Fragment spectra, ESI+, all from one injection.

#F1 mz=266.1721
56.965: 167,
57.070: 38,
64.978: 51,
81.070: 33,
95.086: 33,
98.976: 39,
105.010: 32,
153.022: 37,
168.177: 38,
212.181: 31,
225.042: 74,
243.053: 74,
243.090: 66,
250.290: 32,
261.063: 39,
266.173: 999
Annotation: Small ions: 95.086 C7H11+, 81.070 C6H9+. No confident formula. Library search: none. Retention time: 83.5 min.

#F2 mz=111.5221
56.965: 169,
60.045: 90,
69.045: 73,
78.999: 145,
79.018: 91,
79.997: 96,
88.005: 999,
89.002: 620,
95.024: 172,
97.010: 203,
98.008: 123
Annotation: No confident formula. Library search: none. Retention time: 83.5 min.

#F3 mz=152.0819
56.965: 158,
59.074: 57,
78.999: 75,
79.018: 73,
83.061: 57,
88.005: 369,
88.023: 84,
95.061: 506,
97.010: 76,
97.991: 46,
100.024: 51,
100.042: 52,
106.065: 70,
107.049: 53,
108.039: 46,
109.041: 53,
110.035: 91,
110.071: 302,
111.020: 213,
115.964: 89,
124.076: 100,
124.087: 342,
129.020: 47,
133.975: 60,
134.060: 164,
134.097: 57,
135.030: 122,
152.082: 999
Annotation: Best ion formula, uncertain: C7H10N3O+. Retention time: 83.4 min.

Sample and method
Acquired on: Q Exactive Plus
Method: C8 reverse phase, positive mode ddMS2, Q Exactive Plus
Run type: blank
Study: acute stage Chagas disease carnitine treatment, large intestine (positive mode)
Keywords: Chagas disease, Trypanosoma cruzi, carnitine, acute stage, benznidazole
